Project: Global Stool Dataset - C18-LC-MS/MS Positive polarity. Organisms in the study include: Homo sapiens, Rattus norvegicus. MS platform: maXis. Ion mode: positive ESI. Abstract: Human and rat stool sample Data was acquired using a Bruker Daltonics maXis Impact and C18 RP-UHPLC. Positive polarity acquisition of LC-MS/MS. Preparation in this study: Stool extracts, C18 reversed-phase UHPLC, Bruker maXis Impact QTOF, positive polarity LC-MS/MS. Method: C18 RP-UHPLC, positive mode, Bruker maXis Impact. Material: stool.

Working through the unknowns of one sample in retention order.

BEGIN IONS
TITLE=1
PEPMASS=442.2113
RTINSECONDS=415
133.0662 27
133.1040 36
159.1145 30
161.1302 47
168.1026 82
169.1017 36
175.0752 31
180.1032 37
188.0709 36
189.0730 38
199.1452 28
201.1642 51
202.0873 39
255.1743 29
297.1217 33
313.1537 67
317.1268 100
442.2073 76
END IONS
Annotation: Unknown.

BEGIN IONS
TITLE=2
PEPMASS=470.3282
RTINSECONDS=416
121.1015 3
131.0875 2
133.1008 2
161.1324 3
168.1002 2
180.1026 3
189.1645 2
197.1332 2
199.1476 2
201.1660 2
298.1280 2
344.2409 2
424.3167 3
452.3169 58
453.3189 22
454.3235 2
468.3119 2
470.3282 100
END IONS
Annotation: Losses from the precursor: H2O to 452.3169. Ranked ion formulas (unconfirmed): C24H44N3O6+ 0.23; C27H45NNaO4+ 0.13.

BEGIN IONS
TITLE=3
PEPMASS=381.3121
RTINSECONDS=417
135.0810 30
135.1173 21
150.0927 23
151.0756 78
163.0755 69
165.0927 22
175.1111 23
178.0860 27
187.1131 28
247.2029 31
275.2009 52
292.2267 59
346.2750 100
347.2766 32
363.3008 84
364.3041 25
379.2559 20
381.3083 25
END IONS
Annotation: Best ion formula, uncertain: C22H41N2O3+.
Peak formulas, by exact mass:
  135.0810 C9H11O+
  135.1173 C10H15+
  150.0927 C9H12NO+
  151.0756 C9H11O2+
  163.0755 C10H11O2+
  165.0927 C10H13O2+
  175.1111 C12H15O+
  178.0860 C10H12NO2+
  187.1131 C13H15O+
  247.2029 C12H27N2O3+
  292.2267 C18H30NO2+ (loss of C4H11NO)
  346.2750 C22H36NO2+ (loss of H2O + NH3)
  363.3008 C22H39N2O2+ (loss of H2O)

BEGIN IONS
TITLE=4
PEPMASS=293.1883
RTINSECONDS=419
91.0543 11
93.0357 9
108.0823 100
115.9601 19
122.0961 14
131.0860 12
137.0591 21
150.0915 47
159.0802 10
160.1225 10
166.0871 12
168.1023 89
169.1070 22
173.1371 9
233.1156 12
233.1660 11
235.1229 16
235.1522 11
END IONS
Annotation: Losses from the precursor: C2H4O2 to 233.1660. Low-mass fragments fit 108.0823 C7H10N+. Ranked ion formulas (unconfirmed): C16H25N2O3+ 0.45.

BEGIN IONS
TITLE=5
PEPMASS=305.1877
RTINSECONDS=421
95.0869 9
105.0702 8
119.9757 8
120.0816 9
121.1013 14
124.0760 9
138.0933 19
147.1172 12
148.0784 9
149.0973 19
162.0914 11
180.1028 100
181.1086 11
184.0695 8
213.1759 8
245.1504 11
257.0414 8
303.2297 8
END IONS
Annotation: Low-mass fragments fit 95.0869 C7H11+. Ranked ion formulas (unconfirmed): C17H25N2O3+ 0.43.

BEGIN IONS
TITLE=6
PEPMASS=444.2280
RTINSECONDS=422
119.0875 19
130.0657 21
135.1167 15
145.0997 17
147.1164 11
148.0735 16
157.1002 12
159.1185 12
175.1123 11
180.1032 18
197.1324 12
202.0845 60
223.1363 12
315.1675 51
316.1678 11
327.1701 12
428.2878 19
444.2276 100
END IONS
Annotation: Likely formula C25H31N3O3 ([M+Na]+, ion C25H31N3NaO3+). Another ion of the same compound would help confirm this.
Peak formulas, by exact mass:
  119.0875 C9H11+
  130.0657 C9H8N+
  159.1185 C12H15+
  202.0845 C10H13NNaO2+
  315.1675 C16H24N2NaO3+
  444.2276 C25H31N3NaO3+ (precursor)

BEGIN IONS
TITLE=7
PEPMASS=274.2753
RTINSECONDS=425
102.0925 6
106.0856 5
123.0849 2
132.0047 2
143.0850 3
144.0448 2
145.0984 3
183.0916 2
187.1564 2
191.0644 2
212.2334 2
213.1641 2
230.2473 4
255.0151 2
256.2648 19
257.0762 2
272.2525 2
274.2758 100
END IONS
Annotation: Best ion formula, uncertain: C16H36NO2+.

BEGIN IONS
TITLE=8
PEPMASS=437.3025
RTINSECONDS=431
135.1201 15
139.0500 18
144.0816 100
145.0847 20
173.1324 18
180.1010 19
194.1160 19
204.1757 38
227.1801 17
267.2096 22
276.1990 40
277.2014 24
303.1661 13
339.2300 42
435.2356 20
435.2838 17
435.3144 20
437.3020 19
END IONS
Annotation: Likely formula C24H40N2O5 ([M+H]+, ion C24H41N2O5+). This scan alone may not settle the call.
Peak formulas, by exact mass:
  139.0500 C6H7N2O2+
  144.0816 C10H10N+
  173.1324 C13H17+
  204.1757 C14H22N+
  227.1801 C17H23+
  267.2096 C15H27N2O2+
  276.1990 C17H26NO2+
  277.2014 C14H29O5+
  437.3020 C24H41N2O5+ (precursor)

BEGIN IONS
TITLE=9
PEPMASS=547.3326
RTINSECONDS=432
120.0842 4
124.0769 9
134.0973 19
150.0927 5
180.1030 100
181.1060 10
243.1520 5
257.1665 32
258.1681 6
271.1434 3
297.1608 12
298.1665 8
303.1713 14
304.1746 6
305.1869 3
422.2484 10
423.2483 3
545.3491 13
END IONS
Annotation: Best ion formula, uncertain: C32H43N4O4+.
Peak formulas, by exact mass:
  124.0769 C7H10NO+
  134.0973 C9H12N+
  150.0927 C9H12NO+
  243.1520 C15H19N2O+
  257.1665 C16H21N2O+
  303.1713 C17H23N2O3+

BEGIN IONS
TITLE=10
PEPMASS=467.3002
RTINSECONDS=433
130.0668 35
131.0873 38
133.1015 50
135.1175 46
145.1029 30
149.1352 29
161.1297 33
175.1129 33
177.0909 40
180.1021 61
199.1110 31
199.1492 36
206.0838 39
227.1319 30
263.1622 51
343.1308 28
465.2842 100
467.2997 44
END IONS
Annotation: Low-mass fragments fit 149.1352 C11H17+. Ranked ion formulas (unconfirmed): C21H43N2O9+ 0.09.

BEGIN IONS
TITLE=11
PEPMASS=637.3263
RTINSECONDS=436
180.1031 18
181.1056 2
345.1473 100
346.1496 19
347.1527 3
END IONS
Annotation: Best ion formula, uncertain: C34H45N4O8+.

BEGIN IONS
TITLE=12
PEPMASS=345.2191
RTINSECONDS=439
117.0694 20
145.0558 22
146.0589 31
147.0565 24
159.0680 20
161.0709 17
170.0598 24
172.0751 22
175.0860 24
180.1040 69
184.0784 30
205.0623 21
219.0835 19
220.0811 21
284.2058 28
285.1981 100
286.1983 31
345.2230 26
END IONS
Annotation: Likely formula C20H28N2O3 ([M+H]+, ion C20H29N2O3+). This scan alone may not settle the call.
Peak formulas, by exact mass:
  117.0694 C9H9+
  147.0565 C8H7N2O+
  161.0709 C9H9N2O+
  170.0598 C11H8NO+
  172.0751 C11H10NO+
  175.0860 C10H11N2O+
  184.0784 C12H10NO+
  205.0623 C10H9N2O3+
  284.2058 C19H26NO+ (loss of CH3NO2)
  285.1981 C18H25N2O+ (loss of C2H4O2)
  345.2230 C20H29N2O3+ (precursor)

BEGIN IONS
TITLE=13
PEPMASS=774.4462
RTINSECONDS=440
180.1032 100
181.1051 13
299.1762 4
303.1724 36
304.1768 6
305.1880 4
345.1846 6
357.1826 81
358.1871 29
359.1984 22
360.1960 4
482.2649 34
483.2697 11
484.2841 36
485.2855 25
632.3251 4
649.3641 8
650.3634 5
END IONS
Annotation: Best ion formula, uncertain: C43H60N5O8+.
Peak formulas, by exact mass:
  303.1724 C17H23N2O3+

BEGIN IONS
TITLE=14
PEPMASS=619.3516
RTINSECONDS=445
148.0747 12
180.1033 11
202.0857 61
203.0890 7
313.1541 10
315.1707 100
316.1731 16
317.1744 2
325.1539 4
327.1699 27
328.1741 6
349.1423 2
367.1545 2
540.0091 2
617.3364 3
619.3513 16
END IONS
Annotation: [M+Na]+ of C33H48N4O6, probably Stercobilinogen, CCC1C(=O)NC(Cc2[nH]c(Cc3[nH]c(CC4NC(=O)C(C)C4CC)c(C)c3CCC(=O)O)c(CCC(=O)O)c2C)C1C.
Possible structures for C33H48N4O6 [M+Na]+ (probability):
  Stercobilinogen, CCC1C(=O)NC(Cc2[nH]c(Cc3[nH]c(CC4NC(=O)C(C)C4CC)c(C)c3CCC(=O)O)c(CCC(=O)O)c2C)C1C: 76%
  not listed: 24%

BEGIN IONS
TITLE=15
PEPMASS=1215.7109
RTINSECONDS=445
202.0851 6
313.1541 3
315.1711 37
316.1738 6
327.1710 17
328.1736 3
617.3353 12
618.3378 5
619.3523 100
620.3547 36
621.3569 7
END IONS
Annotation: Best ion formula, uncertain: C66H96N8NaO12+. Some main peaks are unassigned, so the spectrum may be mixed.

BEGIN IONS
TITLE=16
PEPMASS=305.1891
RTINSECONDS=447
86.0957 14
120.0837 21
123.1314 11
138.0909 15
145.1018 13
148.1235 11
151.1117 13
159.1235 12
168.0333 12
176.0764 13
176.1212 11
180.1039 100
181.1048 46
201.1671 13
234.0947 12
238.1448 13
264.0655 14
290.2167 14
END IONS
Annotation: Low-mass fragments fit 86.0957 C5H12N+.

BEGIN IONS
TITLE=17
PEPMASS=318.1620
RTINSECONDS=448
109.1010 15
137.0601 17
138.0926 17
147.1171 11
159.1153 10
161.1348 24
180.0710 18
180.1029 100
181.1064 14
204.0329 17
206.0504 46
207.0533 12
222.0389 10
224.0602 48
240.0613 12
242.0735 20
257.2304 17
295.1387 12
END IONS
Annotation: No confident match or formula.

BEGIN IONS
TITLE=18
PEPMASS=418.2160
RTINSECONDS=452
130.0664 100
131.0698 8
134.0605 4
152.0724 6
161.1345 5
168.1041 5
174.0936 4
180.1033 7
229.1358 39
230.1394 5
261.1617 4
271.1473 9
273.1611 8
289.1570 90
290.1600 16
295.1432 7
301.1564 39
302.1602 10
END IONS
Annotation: Likely formula C25H27N3O3 ([M+H]+, ion C25H28N3O3+).
Peak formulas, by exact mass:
  130.0664 C9H8N+
  152.0724 C8H10NO2+
  161.1345 C12H17+
  168.1041 C9H14NO2+
  229.1358 C14H17N2O+
  261.1617 C15H21N2O2+
  273.1611 C16H21N2O2+
  289.1570 C16H21N2O3+
  295.1432 C18H19N2O2+
  301.1564 C17H21N2O3+

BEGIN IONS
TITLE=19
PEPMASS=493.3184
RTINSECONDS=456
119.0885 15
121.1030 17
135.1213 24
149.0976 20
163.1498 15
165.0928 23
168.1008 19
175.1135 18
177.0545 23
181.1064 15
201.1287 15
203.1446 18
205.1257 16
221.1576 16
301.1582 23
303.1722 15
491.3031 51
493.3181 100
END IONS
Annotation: Low-mass fragments fit 163.1498 C12H19+, 121.1030 C9H13+.

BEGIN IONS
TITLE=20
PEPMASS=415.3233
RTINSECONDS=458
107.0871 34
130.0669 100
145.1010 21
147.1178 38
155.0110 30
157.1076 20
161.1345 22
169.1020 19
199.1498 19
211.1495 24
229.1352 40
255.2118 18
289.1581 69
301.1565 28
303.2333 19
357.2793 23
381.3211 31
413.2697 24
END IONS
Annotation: Best ion formula, uncertain: C27H43O3+.
Peak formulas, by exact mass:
  107.0871 C8H11+
  145.1010 C11H13+
  147.1178 C11H15+
  161.1345 C12H17+
  169.1020 C13H13+
  199.1498 C15H19+
  211.1495 C16H19+
  255.2118 C19H27+
  303.2333 C20H31O2+
  357.2793 C24H37O2+ (loss of C3H6O)

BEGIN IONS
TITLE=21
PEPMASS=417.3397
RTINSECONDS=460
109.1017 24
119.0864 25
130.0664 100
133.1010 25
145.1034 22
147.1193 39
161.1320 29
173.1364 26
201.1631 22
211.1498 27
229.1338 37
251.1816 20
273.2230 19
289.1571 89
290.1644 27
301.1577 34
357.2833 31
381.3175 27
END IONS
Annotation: Best ion formula, uncertain: C27H45O3+.
Possible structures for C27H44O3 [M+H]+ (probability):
  CC(C=O)CCC1OC2CC3C4CCC5CC(O)CCC5(C)C4CCC3(C)C2C1C: 12%
  CC1COC2(CC3C(CC4C5CCC6CC(O)CCC6(C)C5CCC34C)O2)C(C)C1: 3%
  Secalciferol, C=C1CCC(O)CC1=CC=C1CCCC2(C)C1CCC2C(C)CCC(O)C(C)(C)O: 3%
  not listed: 82%
Peak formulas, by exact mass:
  109.1017 C8H13+
  119.0864 C9H11+
  133.1010 C10H13+
  145.1034 C11H13+
  147.1193 C11H15+
  161.1320 C12H17+
  201.1631 C15H21+
  211.1498 C16H19+
  273.2230 C19H29O+
  357.2833 C24H37O2+ (loss of C3H8O)
  381.3175 C27H41O+ (loss of 2 H2O)

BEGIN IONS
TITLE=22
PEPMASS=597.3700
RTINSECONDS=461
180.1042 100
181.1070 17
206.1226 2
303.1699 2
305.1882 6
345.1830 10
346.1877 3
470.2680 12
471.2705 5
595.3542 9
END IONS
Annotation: [M+H]+ of C33H48N4O6, probably Stercobilinogen, CCC1C(=O)NC(Cc2[nH]c(Cc3[nH]c(CC4NC(=O)C(C)C4CC)c(C)c3CCC(=O)O)c(CCC(=O)O)c2C)C1C. Likely class: Tetrapyrroles and derivatives.
Possible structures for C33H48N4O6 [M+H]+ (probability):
  Stercobilinogen, CCC1C(=O)NC(Cc2[nH]c(Cc3[nH]c(CC4NC(=O)C(C)C4CC)c(C)c3CCC(=O)O)c(CCC(=O)O)c2C)C1C: 73%
  not listed: 27%

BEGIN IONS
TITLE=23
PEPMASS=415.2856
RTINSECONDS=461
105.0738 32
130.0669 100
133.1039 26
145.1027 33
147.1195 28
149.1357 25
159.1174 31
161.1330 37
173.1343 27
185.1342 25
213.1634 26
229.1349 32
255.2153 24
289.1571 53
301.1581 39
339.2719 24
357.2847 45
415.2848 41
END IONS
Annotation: Best ion formula, uncertain: C24H40NaO4+. Likely class: Steroids and steroid derivatives.
Peak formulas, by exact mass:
  133.1039 C10H13+
  145.1027 C11H13+
  147.1195 C11H15+
  159.1174 C12H15+
  161.1330 C12H17+
  173.1343 C13H17+
  185.1342 C14H17+
  255.2153 C19H27+
  357.2847 C24H37O2+ (loss of H3NaO2)
  415.2848 C24H40NaO4+ (precursor)

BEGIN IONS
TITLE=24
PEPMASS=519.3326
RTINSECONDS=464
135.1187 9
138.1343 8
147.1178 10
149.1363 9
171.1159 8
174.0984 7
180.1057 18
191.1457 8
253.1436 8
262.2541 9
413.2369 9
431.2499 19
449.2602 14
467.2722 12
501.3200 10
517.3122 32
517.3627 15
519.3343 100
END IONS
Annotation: Best ion formula, uncertain: C28H48NaO7+.

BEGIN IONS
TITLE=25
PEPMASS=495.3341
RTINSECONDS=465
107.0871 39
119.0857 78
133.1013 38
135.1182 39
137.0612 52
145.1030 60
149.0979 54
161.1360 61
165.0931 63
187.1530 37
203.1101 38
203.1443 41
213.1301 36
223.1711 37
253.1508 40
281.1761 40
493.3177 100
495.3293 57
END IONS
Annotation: Best ion formula, uncertain: C28H47O7+.
Possible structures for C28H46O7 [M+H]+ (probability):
  Pladienolide A, CCC(O)C(C)C1OC1CC(C)C=CC=C(C)C1OC(=O)CC(O)CCC(C)(O)C(O)C=CC1C: 19%
  not listed: 81%
Peak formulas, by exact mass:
  107.0871 C8H11+
  119.0857 C9H11+
  133.1013 C10H13+
  135.1182 C10H15+
  137.0612 C8H9O2+
  145.1030 C11H13+
  149.0979 C10H13O+
  165.0931 C10H13O2+
  203.1101 C13H15O2+
  203.1443 C14H19O+
  213.1301 C15H17O+
  223.1711 C14H23O2+
  281.1761 C16H25O4+
  495.3293 C28H47O7+ (precursor)
